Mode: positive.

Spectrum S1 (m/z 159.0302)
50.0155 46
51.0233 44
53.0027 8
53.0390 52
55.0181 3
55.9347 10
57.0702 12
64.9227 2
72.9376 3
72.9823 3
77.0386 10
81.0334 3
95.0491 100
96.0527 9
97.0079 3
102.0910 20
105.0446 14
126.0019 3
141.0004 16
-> Ion formula C6H8NO2S+; adduct and structure open. Likely class: Benzene and substituted derivatives. The selected precursor is its M+1 isotope peak. Confidence 0.98. It comes off at 600 s.

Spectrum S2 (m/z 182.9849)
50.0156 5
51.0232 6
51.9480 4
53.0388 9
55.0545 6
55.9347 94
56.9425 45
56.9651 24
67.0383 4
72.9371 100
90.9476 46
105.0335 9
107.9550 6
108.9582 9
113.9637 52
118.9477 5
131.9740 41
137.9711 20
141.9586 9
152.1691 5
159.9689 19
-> Reads as inorganic or metal-containing ion. Confidence 0.80. It comes off at 601 s.

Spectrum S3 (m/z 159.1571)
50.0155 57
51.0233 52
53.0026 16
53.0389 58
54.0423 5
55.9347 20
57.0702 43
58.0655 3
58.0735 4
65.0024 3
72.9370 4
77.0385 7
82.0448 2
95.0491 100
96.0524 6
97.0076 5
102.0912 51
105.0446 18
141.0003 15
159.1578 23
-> Not annotated. It comes off at 601 s.

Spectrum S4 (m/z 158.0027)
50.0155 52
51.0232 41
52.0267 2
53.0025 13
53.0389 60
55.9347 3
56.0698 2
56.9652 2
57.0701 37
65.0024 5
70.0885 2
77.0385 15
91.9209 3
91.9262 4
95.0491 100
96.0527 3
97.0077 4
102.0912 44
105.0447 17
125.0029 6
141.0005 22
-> Small ions: 53.0389 C4H5+. It comes off at 601 s.

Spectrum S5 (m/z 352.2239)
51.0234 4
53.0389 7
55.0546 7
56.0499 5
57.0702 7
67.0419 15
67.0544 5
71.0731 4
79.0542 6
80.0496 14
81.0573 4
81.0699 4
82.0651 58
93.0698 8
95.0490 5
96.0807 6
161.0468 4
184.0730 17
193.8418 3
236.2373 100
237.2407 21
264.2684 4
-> Ion formula C16H35NO5P+; adduct and structure open. It comes off at 601 s.

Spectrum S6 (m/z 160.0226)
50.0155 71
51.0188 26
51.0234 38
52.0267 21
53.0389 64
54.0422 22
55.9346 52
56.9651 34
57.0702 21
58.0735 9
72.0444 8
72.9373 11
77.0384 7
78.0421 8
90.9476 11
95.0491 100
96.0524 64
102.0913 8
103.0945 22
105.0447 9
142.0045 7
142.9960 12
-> Neutral losses: NH3 to 142.9960. Small ions: 105.0447 C6H5N2+, 72.0444 C3H6NO+. It comes off at 602 s.

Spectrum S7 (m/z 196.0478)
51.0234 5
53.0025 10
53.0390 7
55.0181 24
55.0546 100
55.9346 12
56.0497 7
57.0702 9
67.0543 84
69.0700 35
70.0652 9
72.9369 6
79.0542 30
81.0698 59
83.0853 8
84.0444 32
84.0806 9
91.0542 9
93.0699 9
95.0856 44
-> Small ions: 91.0542 C7H7+, 84.0444 C4H6NO+, 56.0497 C3H6N+, 55.0181 C3H3O+, 53.0390 C4H5+. Possible markers: 84.0444 (glutamate or glutamine fragment). It comes off at 604 s.

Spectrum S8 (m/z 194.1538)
50.0154 5 C4H2+•
51.0234 8 C4H3+ (C8H17NO lost)
53.0025 5 C3HO+ (C9H19N lost)
55.0182 6 C3H3O+ (C9H17N lost)
55.0545 6 C4H7+ (C8H13NO lost)
56.0497 2 C3H6N+ (C9H14O lost)
56.9652 8
58.0654 2 C3H8N+ (C9H12O lost)
67.0543 10 C5H7+ (C7H13NO lost)
70.0653 10 C4H8N+ (C8H12O lost)
79.0543 7 C6H7+ (C6H13NO lost)
81.0698 8 C6H9+ (C6H11NO lost)
84.0444 2 C4H6NO+ (C8H14 lost)
84.0807 5 C5H10N+ (C7H10O lost)
91.0541 5 C7H7+ (C5H13NO lost)
93.0698 6 C7H9+ (C5H11NO lost)
95.0491 5 C6H7O+ (C6H13N lost)
95.0853 4 C7H11+ (C5H9NO lost)
98.0599 5 C5H8NO+ (C7H12 lost)
107.0490 7 C7H7O+ (C5H13N lost)
135.0440 5
194.1540 100 C12H20NO+ precursor
-> Ion formula probably C12H20NO+. Confidence 0.75. It comes off at 605 s.

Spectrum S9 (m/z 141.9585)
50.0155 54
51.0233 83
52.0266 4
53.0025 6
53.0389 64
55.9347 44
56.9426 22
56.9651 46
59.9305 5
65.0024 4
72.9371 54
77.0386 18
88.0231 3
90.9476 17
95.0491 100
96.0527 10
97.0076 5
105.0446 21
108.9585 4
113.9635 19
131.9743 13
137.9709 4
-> Likely iron adduct ion: FeC3H4NO2+. Confidence 0.97. It comes off at 607 s.

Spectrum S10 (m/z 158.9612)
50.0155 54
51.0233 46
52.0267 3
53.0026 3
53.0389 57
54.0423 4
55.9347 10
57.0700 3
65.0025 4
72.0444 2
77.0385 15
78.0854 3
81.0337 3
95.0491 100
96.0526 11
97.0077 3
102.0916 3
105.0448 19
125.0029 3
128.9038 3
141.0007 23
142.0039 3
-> Unknown. It comes off at 607 s.

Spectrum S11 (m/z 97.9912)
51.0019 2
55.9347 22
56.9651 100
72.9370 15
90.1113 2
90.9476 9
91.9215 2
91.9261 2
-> Reads as inorganic or metal-containing ion. Confidence 0.80. It comes off at 607 s.

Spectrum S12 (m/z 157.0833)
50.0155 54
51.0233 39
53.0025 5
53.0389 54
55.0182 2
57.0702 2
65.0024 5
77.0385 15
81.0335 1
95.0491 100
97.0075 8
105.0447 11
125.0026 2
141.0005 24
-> Ranked ion formulas (unconfirmed): C6H14NaO3+ (77% of fragment height). It comes off at 608 s.

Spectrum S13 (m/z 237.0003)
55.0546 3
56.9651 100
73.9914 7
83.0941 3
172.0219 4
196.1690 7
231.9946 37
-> Likely calcium adduct ion: CaC8H9N2O2S+. Confidence 0.56. It comes off at 608 s.

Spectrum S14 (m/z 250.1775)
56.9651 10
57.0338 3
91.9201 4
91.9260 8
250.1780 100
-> Ion formula C13H25NNaO2+; adduct and structure open. This ion alone may not settle the call. It comes off at 609 s.

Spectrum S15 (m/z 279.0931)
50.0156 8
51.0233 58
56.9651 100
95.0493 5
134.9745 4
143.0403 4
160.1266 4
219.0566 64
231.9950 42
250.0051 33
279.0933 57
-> Ion formula C18H16OP+; adduct and structure open. Some main peaks are unassigned, so the spectrum may be mixed. It comes off at 610 s.

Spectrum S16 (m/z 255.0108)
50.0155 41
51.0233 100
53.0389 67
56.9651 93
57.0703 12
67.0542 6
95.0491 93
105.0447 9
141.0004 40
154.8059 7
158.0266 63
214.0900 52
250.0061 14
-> Small ions: 53.0389 C4H5+, 51.0233 C4H3+. It comes off at 612 s.

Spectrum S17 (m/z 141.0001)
50.0155 55 C4H2+•
51.0233 100 C4H3+ (C2H2O2S lost)
52.0267 4
53.0025 4 C3HO+ (C3H4OS lost)
53.0389 62 C4H5+ (C2O2S lost)
55.0183 3
55.9347 26
56.9426 17
56.9651 4
57.9351 5
59.9306 5
65.0022 3
72.9372 28
74.0964 4
77.0385 18 C6H5+ phenyl
81.0340 3
90.9477 10
95.0491 94
96.0525 5
105.0447 15
113.9637 14
131.9743 6
-> [M+H-H2O]+ of C6H6O3S, probably Benzenesulfonic acid, O=S(=O)(O)c1ccccc1. Likely class: Benzene and substituted derivatives. Confidence 0.78. It comes off at 614 s.
Chance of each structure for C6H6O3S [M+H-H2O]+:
  Benzenesulfonic acid, O=S(=O)(O)c1ccccc1 0.78
  other 0.22

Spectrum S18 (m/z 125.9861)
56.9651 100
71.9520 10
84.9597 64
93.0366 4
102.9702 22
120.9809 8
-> Reads as inorganic or metal-containing ion. Confidence 0.80. It comes off at 614 s.

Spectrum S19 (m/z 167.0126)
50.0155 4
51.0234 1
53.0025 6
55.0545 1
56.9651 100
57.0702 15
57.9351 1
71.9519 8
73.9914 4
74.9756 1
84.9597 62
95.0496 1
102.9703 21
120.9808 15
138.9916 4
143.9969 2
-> Reads as inorganic or metal-containing ion. Confidence 0.80. It comes off at 615 s.

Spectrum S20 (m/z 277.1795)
51.0233 4 C4H3+
53.0025 6 C3HO+
56.9651 41
57.0702 88 C4H9+
58.0734 2
65.0386 6 C5H5+
73.9913 2
91.0541 5 C7H7+ (C10H18O3 lost)
95.0491 5 C6H7O+ (C11H18O2 lost)
115.0539 5 C9H7+ (C8H18O3 lost)
123.0439 2
128.0622 2
179.1065 22 C11H15O2+ (C6H10O lost)
219.1382 4 C14H19O2+ (C3H6O lost)
231.9948 18
235.1692 35 C15H23O2+ (C2H2O lost)
236.0713 9
236.1722 2
250.0058 23
255.0123 4
273.0220 4
277.1797 100 C17H25O3+ precursor
-> Ion C17H25O3+, likely [M+H]+ of C17H24O3; structure open. Confidence 0.84. It comes off at 616 s.
Chance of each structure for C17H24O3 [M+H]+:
  (2,6-ditert-butyl-4-formylphenyl) acetate, CC(=O)Oc1c(C(C)(C)C)cc(C=O)cc1C(C)(C)C 0.22
  1-(3,5-ditert-butyl-4-hydroxyphenyl)propane-1,2-dione, CC(=O)C(=O)c1cc(C(C)(C)C)c(O)c(C(C)(C)C)c1 0.07
  6,8-ditert-butyl-2-hydroxy-2,3-dihydrochromen-4-one, CC(C)(C)c1cc2c(c(C(C)(C)C)c1)OC(O)CC2=O 0.03
  (2,4-ditert-butyl-6-formylphenyl) acetate, CC(=O)Oc1c(C=O)cc(C(C)(C)C)cc1C(C)(C)C 0.03
  other 0.65

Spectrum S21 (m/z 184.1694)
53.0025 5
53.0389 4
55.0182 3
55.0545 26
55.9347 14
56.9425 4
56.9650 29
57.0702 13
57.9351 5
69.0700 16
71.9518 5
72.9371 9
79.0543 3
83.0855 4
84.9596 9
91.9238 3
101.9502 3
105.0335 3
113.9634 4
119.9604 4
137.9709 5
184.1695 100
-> Ion formula probably C11H22NO+. It comes off at 616 s.

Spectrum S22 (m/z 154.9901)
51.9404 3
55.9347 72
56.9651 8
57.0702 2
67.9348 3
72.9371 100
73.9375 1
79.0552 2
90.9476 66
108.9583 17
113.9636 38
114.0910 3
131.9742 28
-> Reads as inorganic or metal-containing ion. Confidence 0.80. It comes off at 616 s.

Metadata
Source: Homo sapiens
Instrument: Q Exactive
Clinical group: first episode psychosis
Material: plasma
Study: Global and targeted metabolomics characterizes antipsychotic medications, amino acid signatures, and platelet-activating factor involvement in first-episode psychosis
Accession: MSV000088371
